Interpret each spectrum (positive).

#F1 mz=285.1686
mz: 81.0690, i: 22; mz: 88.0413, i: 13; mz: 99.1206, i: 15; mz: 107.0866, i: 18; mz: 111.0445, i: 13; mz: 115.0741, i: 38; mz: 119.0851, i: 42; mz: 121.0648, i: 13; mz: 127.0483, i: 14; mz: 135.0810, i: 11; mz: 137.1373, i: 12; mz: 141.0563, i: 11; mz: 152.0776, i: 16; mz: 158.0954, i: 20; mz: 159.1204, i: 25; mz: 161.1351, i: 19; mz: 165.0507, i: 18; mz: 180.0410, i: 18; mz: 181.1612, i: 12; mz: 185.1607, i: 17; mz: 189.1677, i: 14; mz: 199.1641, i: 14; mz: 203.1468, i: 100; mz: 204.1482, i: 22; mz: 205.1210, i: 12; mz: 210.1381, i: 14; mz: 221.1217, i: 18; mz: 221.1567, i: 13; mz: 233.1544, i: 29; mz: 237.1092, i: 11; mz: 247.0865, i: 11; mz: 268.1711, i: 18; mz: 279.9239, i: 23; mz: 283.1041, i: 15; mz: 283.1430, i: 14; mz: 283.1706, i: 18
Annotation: Fragments with one fitting formula: 121.0648 C8H9O+, 119.0851 C9H11+, 111.0445 C6H7O2+. Retention 92 s.

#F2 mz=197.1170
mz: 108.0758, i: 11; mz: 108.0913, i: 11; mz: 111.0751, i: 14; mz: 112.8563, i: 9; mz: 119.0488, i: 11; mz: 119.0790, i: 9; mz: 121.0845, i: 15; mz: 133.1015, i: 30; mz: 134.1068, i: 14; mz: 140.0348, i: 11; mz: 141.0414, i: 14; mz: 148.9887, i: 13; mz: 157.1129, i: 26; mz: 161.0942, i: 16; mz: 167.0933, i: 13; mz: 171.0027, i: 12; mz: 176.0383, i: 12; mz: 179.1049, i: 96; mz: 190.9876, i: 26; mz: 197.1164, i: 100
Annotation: Ion C11H17O3+, likely [M+H]+ of C11H16O3; structure open. Retention 79 s.

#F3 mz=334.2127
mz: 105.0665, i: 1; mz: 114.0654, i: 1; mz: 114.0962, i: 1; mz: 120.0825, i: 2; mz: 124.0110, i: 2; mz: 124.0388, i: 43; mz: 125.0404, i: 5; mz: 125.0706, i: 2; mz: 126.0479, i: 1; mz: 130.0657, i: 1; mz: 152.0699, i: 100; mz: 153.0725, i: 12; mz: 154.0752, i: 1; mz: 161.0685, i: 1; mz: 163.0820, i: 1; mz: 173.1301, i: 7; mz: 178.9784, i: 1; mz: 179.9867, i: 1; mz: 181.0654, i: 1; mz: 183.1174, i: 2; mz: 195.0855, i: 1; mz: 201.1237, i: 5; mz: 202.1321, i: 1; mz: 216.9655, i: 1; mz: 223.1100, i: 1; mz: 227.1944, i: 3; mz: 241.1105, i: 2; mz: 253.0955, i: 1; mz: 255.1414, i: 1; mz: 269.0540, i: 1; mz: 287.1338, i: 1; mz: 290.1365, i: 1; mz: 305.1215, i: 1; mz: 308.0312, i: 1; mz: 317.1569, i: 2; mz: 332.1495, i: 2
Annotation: Formula candidates: C18H28N3O3+, score 0.11. Retention 67 s.

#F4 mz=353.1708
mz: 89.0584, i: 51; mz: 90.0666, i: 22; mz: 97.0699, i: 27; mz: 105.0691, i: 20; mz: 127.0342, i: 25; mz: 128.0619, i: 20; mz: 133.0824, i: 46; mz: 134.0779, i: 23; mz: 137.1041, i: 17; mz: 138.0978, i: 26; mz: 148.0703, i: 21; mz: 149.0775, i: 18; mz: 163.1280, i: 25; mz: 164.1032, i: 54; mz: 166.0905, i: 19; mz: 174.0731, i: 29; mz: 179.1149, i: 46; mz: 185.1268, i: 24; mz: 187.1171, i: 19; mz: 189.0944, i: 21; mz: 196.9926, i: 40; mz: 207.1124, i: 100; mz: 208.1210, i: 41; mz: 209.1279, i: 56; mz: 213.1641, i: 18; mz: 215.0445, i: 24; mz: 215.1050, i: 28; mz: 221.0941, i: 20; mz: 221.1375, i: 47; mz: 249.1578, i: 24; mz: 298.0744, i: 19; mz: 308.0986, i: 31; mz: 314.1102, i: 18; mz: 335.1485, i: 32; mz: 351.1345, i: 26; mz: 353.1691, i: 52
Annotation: Mass differences fit C6H10O4 to 207.1124. Fragments with one fitting formula: 105.0691 C8H9+. Retention 128 s.

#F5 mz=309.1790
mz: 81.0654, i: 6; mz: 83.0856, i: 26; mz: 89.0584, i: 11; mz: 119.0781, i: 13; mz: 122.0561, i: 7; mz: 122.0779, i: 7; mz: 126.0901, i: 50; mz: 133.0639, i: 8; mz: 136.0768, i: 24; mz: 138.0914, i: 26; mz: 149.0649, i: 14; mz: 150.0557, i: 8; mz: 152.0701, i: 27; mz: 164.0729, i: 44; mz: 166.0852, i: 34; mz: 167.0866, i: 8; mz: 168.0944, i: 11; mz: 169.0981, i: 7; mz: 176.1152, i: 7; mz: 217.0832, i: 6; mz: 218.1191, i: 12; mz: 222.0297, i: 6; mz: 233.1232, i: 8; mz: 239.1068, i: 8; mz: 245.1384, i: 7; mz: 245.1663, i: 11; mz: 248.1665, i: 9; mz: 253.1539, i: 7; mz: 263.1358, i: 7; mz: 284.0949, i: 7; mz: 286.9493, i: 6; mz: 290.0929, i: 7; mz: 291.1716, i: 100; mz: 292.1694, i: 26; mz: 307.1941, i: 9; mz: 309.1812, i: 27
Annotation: Tentative composition C16H25N2O4+. A better scan would help confirm this. Retention 87 s.

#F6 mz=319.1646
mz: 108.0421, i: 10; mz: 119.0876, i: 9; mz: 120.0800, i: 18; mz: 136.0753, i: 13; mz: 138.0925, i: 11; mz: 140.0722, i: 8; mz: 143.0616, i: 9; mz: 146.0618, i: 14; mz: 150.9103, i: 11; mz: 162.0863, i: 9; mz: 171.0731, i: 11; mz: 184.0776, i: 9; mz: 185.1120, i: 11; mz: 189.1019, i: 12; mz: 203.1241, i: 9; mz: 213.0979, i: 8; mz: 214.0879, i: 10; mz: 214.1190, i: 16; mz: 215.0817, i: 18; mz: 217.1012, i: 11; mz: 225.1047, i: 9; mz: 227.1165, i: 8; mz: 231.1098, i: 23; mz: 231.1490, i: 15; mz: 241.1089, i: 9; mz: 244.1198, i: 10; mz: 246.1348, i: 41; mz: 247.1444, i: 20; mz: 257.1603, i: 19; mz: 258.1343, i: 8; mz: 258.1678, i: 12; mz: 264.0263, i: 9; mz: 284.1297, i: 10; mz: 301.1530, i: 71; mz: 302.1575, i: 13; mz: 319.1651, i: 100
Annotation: Tentative composition C17H23N2O4+. Retention 74 s.

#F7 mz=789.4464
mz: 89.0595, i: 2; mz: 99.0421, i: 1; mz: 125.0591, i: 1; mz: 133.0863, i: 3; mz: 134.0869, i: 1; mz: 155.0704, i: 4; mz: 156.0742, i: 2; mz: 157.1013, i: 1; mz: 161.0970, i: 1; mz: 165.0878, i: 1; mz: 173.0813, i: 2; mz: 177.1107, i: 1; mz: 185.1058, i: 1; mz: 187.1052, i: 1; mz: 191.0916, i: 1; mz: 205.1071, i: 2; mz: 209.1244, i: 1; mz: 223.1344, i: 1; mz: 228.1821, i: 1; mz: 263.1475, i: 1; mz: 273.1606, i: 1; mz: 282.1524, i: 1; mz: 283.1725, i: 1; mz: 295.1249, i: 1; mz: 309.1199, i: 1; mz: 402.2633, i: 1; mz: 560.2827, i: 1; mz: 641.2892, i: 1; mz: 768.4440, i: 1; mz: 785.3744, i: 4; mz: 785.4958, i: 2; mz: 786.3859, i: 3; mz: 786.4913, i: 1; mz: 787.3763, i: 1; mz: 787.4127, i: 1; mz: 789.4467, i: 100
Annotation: Fragments with one fitting formula: 157.1013 C12H13+, 155.0704 C8H11O3+, 133.0863 C6H13O3+, 89.0595 C4H9O2+. Commonly read as 133.0863 (polyethylene glycol unit), 89.0595 (polyethylene glycol unit), though other structures fit. Retention 141 s.

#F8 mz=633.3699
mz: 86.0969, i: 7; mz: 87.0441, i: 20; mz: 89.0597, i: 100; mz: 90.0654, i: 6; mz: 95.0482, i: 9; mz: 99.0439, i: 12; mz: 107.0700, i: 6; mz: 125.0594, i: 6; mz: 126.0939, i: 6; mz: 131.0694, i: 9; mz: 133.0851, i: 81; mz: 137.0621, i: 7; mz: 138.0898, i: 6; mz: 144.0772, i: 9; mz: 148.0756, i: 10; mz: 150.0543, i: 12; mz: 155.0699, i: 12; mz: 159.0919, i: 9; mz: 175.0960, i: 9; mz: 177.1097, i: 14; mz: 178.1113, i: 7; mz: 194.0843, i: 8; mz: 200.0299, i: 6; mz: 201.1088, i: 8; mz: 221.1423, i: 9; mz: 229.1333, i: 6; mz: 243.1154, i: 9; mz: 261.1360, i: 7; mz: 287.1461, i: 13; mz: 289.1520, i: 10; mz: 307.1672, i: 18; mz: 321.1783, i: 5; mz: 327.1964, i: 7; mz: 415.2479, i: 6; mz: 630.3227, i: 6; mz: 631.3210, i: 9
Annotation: Fragments with one fitting formula: 159.0919 C10H11N2+, 155.0699 C8H11O3+, 125.0594 C7H9O2+, 107.0700 C4H11O3+, 99.0439 C5H7O2+, 89.0597 C4H9O2+, 87.0441 C4H7O2+, 86.0969 C5H12N+. Commonly read as 89.0597 (polyethylene glycol unit), though other structures fit. Retention 152 s.

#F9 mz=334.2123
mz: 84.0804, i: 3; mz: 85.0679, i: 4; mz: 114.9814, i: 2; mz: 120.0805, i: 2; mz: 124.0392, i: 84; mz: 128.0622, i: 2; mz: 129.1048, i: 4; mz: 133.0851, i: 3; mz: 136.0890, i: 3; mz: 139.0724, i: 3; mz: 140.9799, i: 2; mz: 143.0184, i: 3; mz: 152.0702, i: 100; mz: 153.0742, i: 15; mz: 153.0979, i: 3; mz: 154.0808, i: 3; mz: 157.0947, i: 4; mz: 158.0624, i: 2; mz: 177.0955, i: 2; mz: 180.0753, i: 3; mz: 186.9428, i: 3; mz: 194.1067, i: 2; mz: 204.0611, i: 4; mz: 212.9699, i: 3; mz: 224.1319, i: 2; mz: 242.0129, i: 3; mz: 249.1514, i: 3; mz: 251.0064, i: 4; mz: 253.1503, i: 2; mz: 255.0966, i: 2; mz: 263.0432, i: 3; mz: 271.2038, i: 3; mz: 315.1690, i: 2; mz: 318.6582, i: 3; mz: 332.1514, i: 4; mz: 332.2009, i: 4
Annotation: Ion C18H28N3O3+, likely [M+H]+ of C18H27N3O3; structure open. Retention 104 s.
Peaks:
  m/z 124.0392 C6H6NO2+
  m/z 152.0702 C8H10NO2+ loss of C10H18N2O

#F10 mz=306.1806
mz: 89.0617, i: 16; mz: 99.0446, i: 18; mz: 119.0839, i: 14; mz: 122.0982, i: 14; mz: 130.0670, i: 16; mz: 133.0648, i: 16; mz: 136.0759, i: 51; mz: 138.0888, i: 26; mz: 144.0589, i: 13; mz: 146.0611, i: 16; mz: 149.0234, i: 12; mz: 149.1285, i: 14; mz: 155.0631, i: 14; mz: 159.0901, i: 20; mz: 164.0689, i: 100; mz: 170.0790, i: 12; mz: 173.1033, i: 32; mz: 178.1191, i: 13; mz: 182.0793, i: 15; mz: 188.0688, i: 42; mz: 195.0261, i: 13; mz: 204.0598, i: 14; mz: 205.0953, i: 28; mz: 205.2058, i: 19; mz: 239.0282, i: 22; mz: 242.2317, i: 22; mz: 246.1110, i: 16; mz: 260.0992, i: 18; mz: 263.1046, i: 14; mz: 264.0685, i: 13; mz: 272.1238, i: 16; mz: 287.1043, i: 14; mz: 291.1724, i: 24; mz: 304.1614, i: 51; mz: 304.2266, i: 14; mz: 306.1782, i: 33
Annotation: Tentative composition C16H24N3O3+. A better scan would help confirm this. Some main peaks are unassigned, so the spectrum may be mixed. Retention 76 s.

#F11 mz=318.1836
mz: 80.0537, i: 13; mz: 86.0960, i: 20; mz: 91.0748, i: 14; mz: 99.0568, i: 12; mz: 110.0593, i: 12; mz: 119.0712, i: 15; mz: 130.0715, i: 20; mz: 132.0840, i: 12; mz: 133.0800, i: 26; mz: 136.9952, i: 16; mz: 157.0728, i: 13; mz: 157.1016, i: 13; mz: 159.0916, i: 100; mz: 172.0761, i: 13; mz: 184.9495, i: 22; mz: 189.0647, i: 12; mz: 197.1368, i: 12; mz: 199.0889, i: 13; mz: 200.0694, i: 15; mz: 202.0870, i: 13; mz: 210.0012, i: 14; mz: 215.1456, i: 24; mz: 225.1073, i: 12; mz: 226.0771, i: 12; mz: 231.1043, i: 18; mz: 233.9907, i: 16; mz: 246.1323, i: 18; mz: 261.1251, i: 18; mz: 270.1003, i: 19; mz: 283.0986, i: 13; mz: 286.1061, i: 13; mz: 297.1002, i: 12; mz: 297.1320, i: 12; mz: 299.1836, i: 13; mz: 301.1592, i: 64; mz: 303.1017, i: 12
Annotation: Fragments with one fitting formula: 157.1016 C12H13+, 91.0748 C4H11O2+, 86.0960 C5H12N+. Commonly read as 86.0960 (leucine or isoleucine immonium), though other structures fit. Retention 102 s.

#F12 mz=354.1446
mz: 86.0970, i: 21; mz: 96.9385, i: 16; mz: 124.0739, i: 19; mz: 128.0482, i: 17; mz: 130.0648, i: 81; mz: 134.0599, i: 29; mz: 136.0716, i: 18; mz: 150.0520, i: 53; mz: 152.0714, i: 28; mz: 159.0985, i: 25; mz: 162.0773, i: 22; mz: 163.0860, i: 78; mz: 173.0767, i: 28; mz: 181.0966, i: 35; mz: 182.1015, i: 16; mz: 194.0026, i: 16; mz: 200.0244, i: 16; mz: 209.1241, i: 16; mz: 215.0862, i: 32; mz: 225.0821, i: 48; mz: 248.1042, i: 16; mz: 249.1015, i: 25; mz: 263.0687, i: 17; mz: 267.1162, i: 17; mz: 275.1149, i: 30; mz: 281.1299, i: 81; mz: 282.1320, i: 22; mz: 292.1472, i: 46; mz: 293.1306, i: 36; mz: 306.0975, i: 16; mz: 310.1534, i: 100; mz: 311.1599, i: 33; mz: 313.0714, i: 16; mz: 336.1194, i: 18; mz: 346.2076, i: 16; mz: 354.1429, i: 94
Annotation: Tentative composition C19H20N3O4+. A better scan would help confirm this. Retention 85 s.

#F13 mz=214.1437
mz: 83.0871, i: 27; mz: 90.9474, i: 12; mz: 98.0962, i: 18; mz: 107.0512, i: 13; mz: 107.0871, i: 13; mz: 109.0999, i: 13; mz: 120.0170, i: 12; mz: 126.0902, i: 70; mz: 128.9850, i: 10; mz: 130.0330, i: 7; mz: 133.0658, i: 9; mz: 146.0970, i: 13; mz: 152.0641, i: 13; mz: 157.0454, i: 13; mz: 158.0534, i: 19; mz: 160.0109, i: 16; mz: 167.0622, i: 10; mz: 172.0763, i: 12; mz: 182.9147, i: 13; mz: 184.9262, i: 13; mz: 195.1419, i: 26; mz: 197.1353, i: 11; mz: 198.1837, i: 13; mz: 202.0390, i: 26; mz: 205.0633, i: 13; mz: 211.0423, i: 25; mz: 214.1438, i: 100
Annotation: Tentative composition C11H20NO3+. Some main peaks are unassigned, so the spectrum may be mixed. Retention 146 s.

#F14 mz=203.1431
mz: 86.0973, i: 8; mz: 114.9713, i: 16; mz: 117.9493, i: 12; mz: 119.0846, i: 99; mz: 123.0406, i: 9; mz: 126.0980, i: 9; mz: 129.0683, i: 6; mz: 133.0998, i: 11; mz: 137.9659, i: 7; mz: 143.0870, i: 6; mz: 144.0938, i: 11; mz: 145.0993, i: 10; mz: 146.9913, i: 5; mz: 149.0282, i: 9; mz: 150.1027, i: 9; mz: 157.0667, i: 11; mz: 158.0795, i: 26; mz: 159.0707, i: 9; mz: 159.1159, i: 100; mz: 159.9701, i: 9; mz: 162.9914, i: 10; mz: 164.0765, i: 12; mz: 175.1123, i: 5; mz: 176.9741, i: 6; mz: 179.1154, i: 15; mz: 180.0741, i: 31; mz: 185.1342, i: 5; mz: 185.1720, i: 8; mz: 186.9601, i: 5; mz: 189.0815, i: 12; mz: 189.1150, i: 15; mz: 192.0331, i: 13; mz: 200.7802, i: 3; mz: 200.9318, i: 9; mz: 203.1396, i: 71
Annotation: Fragments with one fitting formula: 159.1159 C12H15+, 150.1027 C8H12N3+. Retention 113 s.

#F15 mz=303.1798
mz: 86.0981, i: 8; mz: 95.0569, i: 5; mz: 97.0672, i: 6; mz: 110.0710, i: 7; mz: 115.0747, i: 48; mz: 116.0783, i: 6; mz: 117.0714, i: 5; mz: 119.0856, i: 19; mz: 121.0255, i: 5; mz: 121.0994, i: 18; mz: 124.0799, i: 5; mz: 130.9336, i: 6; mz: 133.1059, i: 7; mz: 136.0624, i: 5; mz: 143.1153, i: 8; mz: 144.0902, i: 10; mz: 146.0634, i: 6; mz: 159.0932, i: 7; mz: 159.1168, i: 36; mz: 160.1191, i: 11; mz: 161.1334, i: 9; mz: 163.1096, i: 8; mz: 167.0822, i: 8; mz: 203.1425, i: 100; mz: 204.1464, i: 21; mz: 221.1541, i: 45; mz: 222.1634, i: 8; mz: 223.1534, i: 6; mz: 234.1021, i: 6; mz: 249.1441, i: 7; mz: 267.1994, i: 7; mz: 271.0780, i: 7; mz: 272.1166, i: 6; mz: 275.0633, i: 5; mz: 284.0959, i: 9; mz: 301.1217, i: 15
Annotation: Tentative composition C15H27O6+. A better scan would help confirm this. Retention 84 s.
Peaks:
  m/z 115.0747 C6H11O2+ loss of C9H16O4
  m/z 119.0856 C9H11+ loss of C6H16O6
  m/z 159.1168 C12H15+ loss of C3H12O6
  m/z 203.1425 C14H19O+ loss of CH8O5
  m/z 221.1541 C14H21O2+ loss of CH6O4
  m/z 223.1534 C10H23O5+ loss of C5H4O

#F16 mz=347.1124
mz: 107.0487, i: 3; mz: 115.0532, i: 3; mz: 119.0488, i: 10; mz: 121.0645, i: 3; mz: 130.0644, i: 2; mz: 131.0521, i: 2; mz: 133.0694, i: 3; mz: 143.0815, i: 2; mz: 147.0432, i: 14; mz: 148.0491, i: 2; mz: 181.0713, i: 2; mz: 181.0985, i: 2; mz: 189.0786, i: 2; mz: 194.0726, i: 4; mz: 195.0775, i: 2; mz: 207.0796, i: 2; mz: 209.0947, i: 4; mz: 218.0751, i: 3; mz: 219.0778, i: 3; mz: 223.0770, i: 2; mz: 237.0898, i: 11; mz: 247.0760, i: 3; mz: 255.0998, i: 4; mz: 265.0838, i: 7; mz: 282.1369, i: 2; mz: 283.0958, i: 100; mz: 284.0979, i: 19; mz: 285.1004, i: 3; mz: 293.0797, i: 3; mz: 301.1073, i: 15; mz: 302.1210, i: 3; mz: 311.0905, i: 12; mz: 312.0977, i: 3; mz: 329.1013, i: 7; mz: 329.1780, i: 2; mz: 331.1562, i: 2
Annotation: Ion C18H19O7+, likely [M+H]+ of C18H18O7; structure open. Retention 146 s.
Candidates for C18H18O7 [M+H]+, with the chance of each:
  0.10 Icacenone, O=C1CC2C(CC3OC(=O)C4C3C23COC4(O)C(O)C3)c2occc21
  0.90 none of these
Peaks:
  m/z 119.0488 C8H7O+
  m/z 147.0432 C9H7O2+
  m/z 237.0898 C16H13O2+ loss of C2H6O5
  m/z 283.0958 C17H15O4+ loss of CH2O2 + H2O
  m/z 301.1073 C17H17O5+ loss of CH2O2
  m/z 311.0905 C18H15O5+ loss of 2 H2O
  m/z 329.1013 C18H17O6+ loss of H2O

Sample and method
Organism or sample type: Homo sapiens
Mass spectrometer: maXis
Study design: Human fecal swab extracts from a citizen-science cohort were profiled by untargeted LC-MS/MS to explore the stool metabolome. Samples were chosen to contrast antibiotic use history and the number of different plants eaten per week. Swab and solvent blanks were run alongside the samples.
Preparation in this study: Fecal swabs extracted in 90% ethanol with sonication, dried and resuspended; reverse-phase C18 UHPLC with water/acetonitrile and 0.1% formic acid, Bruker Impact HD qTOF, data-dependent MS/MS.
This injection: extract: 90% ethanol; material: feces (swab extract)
Dataset: AMG 500 09202016
